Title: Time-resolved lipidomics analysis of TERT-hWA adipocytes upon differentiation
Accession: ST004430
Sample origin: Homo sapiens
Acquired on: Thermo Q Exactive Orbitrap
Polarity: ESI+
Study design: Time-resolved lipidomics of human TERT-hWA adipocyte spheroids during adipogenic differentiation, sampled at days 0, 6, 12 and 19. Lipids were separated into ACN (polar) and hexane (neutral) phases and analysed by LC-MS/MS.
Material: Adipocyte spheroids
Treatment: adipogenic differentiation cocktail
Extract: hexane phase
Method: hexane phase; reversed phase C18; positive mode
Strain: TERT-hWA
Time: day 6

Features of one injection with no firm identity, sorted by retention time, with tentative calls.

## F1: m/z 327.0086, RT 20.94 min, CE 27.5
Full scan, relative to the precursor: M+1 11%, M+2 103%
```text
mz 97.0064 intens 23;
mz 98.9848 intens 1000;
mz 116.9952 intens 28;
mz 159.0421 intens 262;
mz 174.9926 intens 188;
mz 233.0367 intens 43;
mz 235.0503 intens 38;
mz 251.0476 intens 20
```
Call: Ion formula probably C9H19Cl3O4P+.

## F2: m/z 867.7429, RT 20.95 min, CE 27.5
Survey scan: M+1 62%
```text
mz 81.0705 intens 39 [C6H9+];
mz 83.0863 intens 42 [C6H11+];
mz 95.0862 intens 53 [C7H11+];
mz 97.1018 intens 26 [C7H13+];
mz 109.1017 intens 42 [C8H13+];
mz 121.1017 intens 24 [C9H13+];
mz 135.1171 intens 26 [C10H15+];
mz 265.2538 intens 21 [C18H33O+];
mz 563.5047 intens 130;
mz 577.5198 intens 62;
mz 585.4866 intens 126 [C36H66NaO4+];
mz 589.5206 intens 70;
mz 591.5372 intens 22 [C38H71O4+];
mz 597.4875 intens 22 [C37H66NaO4+];
mz 599.5025 intens 69 [C37H68NaO4+];
mz 611.5026 intens 89 [C38H68NaO4+];
mz 613.5174 intens 23 [C38H70NaO4+];
mz 867.7429 intens 1000 [precursor]
```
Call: Ion formula probably C54H100NaO6+.

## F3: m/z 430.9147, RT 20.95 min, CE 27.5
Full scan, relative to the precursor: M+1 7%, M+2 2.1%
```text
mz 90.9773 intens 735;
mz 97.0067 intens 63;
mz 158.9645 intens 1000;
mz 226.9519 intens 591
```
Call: Reads as salt cluster ion (C6H6O12Na7+).

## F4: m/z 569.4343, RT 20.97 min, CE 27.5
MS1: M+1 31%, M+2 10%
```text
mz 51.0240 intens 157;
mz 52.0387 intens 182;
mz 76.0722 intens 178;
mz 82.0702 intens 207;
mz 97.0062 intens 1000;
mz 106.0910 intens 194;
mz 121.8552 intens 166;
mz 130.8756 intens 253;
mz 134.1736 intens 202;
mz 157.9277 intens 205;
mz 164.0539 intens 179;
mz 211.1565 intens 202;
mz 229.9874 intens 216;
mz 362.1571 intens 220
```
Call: Composition C35H62KO3+; not identified further. Another ion of the same compound would help confirm this. Much of the strong signal is not assigned to this ion.

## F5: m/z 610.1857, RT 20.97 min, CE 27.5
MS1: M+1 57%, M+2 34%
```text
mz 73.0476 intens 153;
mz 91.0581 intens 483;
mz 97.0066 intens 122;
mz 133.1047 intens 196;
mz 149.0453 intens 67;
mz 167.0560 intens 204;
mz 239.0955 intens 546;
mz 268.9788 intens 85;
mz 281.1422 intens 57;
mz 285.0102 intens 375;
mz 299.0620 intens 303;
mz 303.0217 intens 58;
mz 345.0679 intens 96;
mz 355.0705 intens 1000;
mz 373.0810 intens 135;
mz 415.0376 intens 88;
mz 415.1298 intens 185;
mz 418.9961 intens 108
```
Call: Likely siloxane background ion.

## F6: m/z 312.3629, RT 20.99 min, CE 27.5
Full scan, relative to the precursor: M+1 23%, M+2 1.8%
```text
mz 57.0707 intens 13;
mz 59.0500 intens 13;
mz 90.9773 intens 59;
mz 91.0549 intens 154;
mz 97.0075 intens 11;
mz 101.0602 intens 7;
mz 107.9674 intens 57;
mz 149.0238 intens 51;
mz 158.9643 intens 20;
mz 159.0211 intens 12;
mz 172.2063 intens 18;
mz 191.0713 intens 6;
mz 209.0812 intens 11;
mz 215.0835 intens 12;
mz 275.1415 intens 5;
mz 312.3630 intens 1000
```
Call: Small ions: 172.2063 C11H26N+, 91.0549 C7H7+. Often a marker: 91.0549 (benzyl or tropylium); isomers are possible.

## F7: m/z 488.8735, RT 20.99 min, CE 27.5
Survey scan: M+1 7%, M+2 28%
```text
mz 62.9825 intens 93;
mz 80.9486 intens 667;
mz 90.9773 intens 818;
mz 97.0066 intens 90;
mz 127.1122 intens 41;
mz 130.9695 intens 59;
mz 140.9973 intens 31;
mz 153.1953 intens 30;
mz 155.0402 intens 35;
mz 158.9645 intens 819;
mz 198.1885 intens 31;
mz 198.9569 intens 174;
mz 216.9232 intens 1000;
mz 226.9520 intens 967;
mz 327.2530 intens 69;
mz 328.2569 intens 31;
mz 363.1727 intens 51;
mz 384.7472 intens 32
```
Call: Likely inorganic or metal-containing ion.

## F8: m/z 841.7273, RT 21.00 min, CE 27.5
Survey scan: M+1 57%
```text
mz 66.0068 intens 174;
mz 71.0863 intens 33 [C5H11+];
mz 81.0706 intens 54 [C6H9+];
mz 83.0862 intens 44 [C6H11+];
mz 85.1018 intens 33 [C6H13+];
mz 95.0862 intens 67 [C7H11+];
mz 97.0084 intens 47;
mz 109.1017 intens 50 [C8H13+];
mz 537.4888 intens 88;
mz 551.5059 intens 50 [C35H67O4+];
mz 559.4709 intens 68 [C34H64NaO4+];
mz 563.5057 intens 146 [C36H67O4+];
mz 571.4714 intens 28 [C35H64NaO4+];
mz 573.4874 intens 34 [C35H66NaO4+];
mz 577.5187 intens 69 [C35H70NaO4+];
mz 585.4865 intens 146 [C36H66NaO4+];
mz 599.5017 intens 66 [C37H68NaO4+];
mz 841.7272 intens 1000 [precursor]
```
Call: Composition C52H98NaO6+; not identified further. Class: Glycerolipids.

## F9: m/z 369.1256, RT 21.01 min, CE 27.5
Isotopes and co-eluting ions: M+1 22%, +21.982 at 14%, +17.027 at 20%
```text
mz 96.9225 intens 46;
mz 97.0076 intens 28;
mz 164.9209 intens 66;
mz 232.9084 intens 33;
mz 306.2794 intens 20;
mz 327.0787 intens 1000 [C18H16O4P+];
mz 369.1259 intens 46 [precursor]
```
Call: Tentatively 2-Isopropylphenyl diphenyl phosphate, CC(C)c1ccccc1OP(=O)(Oc1ccccc1)Oc1ccccc1 (C21H21O4P, [M+H]+). Class: Organic phosphoric acids and derivatives.
Possible structures for C21H21O4P [M+H]+ (probability): 2-Isopropylphenyl diphenyl phosphate, CC(C)c1ccccc1OP(=O)(Oc1ccccc1)Oc1ccccc1 (0.57); diphenyl (4-propan-2-ylphenyl) phosphate, CC(C)c1ccc(OP(=O)(Oc2ccccc2)Oc2ccccc2)cc1 (0.16); other (0.27)

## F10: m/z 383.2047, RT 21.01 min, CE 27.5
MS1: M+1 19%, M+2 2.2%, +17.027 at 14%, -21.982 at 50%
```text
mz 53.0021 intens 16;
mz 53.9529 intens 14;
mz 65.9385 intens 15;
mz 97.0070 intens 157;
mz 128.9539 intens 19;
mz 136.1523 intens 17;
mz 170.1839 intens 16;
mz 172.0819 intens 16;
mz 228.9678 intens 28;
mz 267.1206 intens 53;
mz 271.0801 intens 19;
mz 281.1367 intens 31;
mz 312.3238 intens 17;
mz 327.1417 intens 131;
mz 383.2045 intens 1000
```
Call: Composition C18H32NaO7+; not identified further. This scan alone may not settle the call.

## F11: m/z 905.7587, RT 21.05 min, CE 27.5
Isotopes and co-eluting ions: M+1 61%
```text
mz 67.0551 intens 75 [C5H7+];
mz 69.0707 intens 84 [C5H9+];
mz 81.0707 intens 109 [C6H9+];
mz 83.0863 intens 94 [C6H11+];
mz 95.0862 intens 149 [C7H11+];
mz 97.1018 intens 81 [C7H13+];
mz 109.1017 intens 65 [C8H13+];
mz 135.1174 intens 61 [C10H15+];
mz 265.2530 intens 59 [C18H33O+];
mz 577.5192 intens 72 [C35H70NaO4+];
mz 599.5025 intens 89 [C37H68NaO4+];
mz 604.5399 intens 120;
mz 605.5431 intens 230;
mz 606.5461 intens 197;
mz 623.5027 intens 112 [C39H68NaO4+];
mz 627.5363 intens 52;
mz 649.5179 intens 142 [C41H70NaO4+];
mz 905.7587 intens 1000 [precursor]
```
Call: Composition C57H102NaO6+; not identified further. Class: Glycerolipids.

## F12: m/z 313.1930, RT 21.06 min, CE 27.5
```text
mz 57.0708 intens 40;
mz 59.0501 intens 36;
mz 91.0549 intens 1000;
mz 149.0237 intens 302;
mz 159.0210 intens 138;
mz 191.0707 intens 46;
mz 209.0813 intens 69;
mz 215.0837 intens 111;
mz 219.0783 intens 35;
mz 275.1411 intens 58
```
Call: Small ions: 91.0549 C7H7+. Often a marker: 91.0549 (benzyl or tropylium); isomers are possible. Formula candidates: C17H30O3P+ 0.31. The spectrum may be mixed.

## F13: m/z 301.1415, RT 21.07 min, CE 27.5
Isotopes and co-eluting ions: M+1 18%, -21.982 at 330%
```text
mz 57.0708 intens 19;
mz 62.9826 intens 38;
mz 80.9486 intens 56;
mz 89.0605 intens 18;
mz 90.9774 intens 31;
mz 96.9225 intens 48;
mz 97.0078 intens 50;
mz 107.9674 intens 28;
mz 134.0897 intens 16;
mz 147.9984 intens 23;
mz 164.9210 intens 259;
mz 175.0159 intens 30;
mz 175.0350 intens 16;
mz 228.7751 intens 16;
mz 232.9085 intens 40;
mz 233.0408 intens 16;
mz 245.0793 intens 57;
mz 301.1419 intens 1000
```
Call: Ion formula probably C16H22NaO4+. This scan alone may not settle the call.

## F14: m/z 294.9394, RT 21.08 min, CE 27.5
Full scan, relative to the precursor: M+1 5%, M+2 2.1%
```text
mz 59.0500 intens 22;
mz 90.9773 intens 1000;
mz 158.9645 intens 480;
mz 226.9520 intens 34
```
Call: Likely inorganic or metal-containing ion.

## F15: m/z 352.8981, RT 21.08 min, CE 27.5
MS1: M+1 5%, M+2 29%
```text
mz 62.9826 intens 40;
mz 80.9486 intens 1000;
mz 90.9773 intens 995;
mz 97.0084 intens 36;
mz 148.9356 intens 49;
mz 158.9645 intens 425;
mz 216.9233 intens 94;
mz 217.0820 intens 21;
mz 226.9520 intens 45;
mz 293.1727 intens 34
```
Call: Likely inorganic or metal-containing ion.

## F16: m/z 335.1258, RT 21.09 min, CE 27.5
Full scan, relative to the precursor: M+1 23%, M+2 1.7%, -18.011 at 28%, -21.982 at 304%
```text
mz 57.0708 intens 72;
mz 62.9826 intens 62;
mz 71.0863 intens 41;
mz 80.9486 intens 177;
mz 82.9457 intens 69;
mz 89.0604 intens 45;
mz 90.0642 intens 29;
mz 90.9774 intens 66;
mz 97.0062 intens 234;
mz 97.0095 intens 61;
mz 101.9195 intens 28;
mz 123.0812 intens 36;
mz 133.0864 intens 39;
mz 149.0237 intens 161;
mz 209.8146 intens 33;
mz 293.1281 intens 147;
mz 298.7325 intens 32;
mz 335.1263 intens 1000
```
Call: Composition C19H20NaO4+; not identified further. Another ion of the same compound would help confirm this.

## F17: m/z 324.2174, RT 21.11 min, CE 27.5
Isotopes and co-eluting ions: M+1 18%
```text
mz 55.0552 intens 177 [C4H7+];
mz 57.0707 intens 331 [C4H9+];
mz 59.0500 intens 407 [C3H7O+];
mz 62.9826 intens 161;
mz 83.0861 intens 155 [C6H11+];
mz 87.0447 intens 190 [C4H7O2+];
mz 89.0604 intens 1000;
mz 97.0055 intens 172;
mz 97.0082 intens 256;
mz 101.0603 intens 504 [C5H9O2+];
mz 101.0967 intens 643 [C6H13O+];
mz 115.0758 intens 173 [C6H11O2+];
mz 117.0916 intens 152 [C6H13O2+];
mz 133.0865 intens 140;
mz 145.1227 intens 553 [C8H17O2+];
mz 149.0237 intens 890 [C8H5O3+];
mz 149.1176 intens 235 [C7H17O3+];
mz 304.7933 intens 141
```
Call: [M+NH4]+ of C18H26O4; a weak lead is Dipentyl phthalate, CCCCCOC(=O)c1ccccc1C(=O)OCCCCC or something close to it.

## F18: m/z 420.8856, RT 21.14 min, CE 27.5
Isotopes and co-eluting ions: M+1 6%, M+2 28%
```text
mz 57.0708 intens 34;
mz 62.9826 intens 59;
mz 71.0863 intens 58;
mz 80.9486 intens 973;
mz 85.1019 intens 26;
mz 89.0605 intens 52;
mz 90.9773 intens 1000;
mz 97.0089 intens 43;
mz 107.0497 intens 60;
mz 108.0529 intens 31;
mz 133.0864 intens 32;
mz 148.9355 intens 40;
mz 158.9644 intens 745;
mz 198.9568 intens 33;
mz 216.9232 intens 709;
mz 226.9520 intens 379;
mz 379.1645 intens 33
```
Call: Likely inorganic or metal-containing ion.

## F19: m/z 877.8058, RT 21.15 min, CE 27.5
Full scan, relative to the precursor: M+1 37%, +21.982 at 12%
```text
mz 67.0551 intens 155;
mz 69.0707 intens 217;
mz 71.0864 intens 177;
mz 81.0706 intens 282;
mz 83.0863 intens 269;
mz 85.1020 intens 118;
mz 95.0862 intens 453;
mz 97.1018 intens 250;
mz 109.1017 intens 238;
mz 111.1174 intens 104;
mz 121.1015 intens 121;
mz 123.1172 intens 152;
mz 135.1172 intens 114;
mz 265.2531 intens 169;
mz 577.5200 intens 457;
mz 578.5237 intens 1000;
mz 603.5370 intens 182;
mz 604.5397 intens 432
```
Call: Composition C55H106NO6+; not identified further. Class: Glycerolipids. The selected precursor is its M+1 isotope peak.

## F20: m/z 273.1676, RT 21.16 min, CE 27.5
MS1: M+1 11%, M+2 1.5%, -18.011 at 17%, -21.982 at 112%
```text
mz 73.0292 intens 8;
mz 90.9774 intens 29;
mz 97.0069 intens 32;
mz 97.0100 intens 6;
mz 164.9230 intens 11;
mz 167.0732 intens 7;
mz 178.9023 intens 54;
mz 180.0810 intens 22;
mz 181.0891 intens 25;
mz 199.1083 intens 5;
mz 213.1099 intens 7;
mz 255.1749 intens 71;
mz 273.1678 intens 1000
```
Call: Composition C12H26NaO5+; not identified further. Another ion of the same compound would help confirm this.

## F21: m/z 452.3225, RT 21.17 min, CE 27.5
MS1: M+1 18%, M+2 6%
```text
mz 57.0708 intens 80 [C4H9+ (piece *CCCC)];
mz 89.0604 intens 1000 [C4H9O2+];
mz 97.0084 intens 112;
mz 107.0709 intens 156 [C4H11O3+];
mz 111.0446 intens 90 [C6H7O2+];
mz 133.0863 intens 521 [C6H13O3+];
mz 145.1226 intens 588 [C8H17O2+ (piece *CCOCCOCCCC)];
mz 149.1175 intens 145 [C7H17O3+];
mz 155.0705 intens 513 [C8H11O3+];
mz 157.0863 intens 139 [C8H13O3+];
mz 163.1332 intens 771 [C8H19O3+ (piece *OCCOCCOCCCC)];
mz 173.0811 intens 105 [C8H13O4+];
mz 177.1125 intens 79 [C8H17O4+];
mz 195.1230 intens 79 [C8H19O5+];
mz 217.1076 intens 209 [C10H17O5+];
mz 239.1493 intens 458 [C10H23O6+];
mz 255.1597 intens 188;
mz 317.1967 intens 211
```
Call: [M+NH4]+ of C22H42O8, probably Bis[2-(2-butoxyethoxy)ethyl] hexandioate, CCCCOCCOCCOC(=O)CCCCC(=O)OCCOCCOCCCC.
Possible structures for C22H42O8 [M+NH4]+ (probability): Bis[2-(2-butoxyethoxy)ethyl] hexandioate, CCCCOCCOCCOC(=O)CCCCC(=O)OCCOCCOCCCC (0.72); other (0.28)

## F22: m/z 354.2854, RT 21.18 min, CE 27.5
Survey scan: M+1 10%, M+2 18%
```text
mz 57.0708 intens 24;
mz 59.0500 intens 141 [C3H7O+];
mz 80.9487 intens 29;
mz 82.9457 intens 156;
mz 87.0448 intens 99 [C4H7O2+];
mz 88.1128 intens 70;
mz 89.0604 intens 26;
mz 90.9773 intens 166;
mz 97.0078 intens 103;
mz 101.0604 intens 28;
mz 101.0967 intens 53 [C6H13O+];
mz 102.1283 intens 34;
mz 103.0760 intens 1000 [C5H11O2+];
mz 119.0709 intens 43 [C5H11O3+];
mz 158.9644 intens 105;
mz 163.1332 intens 44 [C8H19O3+];
mz 218.9207 intens 30
```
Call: Tentatively CCCCOCCOCCOCOCCOCCOCCCC (C17H36O6, [M+NH4]+).
Possible structures for C17H36O6 [M+NH4]+ (probability): CCCCOCCOCCOCOCCOCCOCCCC (0.61); other (0.39)

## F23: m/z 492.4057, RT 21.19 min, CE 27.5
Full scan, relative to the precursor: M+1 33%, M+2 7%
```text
mz 71.0865 intens 29;
mz 74.0973 intens 70;
mz 85.1019 intens 37;
mz 89.0605 intens 32;
mz 90.9773 intens 50;
mz 97.0067 intens 87;
mz 102.1283 intens 1000;
mz 107.0497 intens 92 [C7H7O+];
mz 118.0872 intens 28;
mz 133.0866 intens 29;
mz 135.0031 intens 35;
mz 149.0601 intens 116 [C9H9O2+];
mz 187.8879 intens 28;
mz 201.9223 intens 26;
mz 326.9918 intens 27;
mz 397.1308 intens 27;
mz 397.2562 intens 29;
mz 405.4740 intens 29
```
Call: Ion formula probably C30H54NO4+.

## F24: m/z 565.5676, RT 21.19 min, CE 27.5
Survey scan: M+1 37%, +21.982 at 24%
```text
mz 80.9486 intens 23;
mz 85.1019 intens 27;
mz 89.0605 intens 26;
mz 97.0051 intens 68;
mz 97.0086 intens 148;
mz 105.0705 intens 85 [C8H9+];
mz 107.9676 intens 22;
mz 216.9238 intens 42;
mz 218.9202 intens 48;
mz 228.9543 intens 46;
mz 254.7596 intens 26;
mz 281.2956 intens 291 [C18H37N2+];
mz 282.2797 intens 1000 [C18H36NO+];
mz 299.3063 intens 300 [C18H39N2O+];
mz 309.3267 intens 276;
mz 310.3111 intens 929 [C20H40NO+];
mz 327.3377 intens 262 [C20H43N2O+];
mz 374.0127 intens 23
```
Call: Likely N-[2-(hexadecanoylamino)ethyl]octadecanamide, CCCCCCCCCCCCCCCCCC(=O)NCCNC(=O)CCCCCCCCCCCCCCC or a close isomer (C36H72N2O2, [M+H]+).
Possible structures for C36H72N2O2 [M+H]+ (probability): N-[2-(hexadecanoylamino)ethyl]octadecanamide, CCCCCCCCCCCCCCCCCC(=O)NCCNC(=O)CCCCCCCCCCCCCCC (0.72); other (0.28)

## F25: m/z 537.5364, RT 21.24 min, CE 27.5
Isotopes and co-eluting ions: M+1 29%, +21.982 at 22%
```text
mz 97.0060 intens 25;
mz 167.0559 intens 35;
mz 281.2958 intens 267 [C18H37N2+];
mz 282.2798 intens 1000 [C18H36NO+];
mz 299.0625 intens 84;
mz 299.3063 intens 330 [C18H39N2O+];
mz 300.0624 intens 82;
mz 301.0581 intens 22
```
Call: Likely N-[2-(hexadecanoylamino)ethyl]hexadecanamide, CCCCCCCCCCCCCCCC(=O)NCCNC(=O)CCCCCCCCCCCCCCC or a close isomer (C34H68N2O2, [M+H]+). Class: Fatty Acyls.
Possible structures for C34H68N2O2 [M+H]+ (probability): N-[2-(hexadecanoylamino)ethyl]hexadecanamide, CCCCCCCCCCCCCCCC(=O)NCCNC(=O)CCCCCCCCCCCCCCC (0.72); 2-hexyl-N-[2-(2-hexyldecanoylamino)ethyl]decanamide, CCCCCCCCC(CCCCCC)C(=O)NCCNC(=O)C(CCCCCC)CCCCCCCC (0.04); other (0.24)
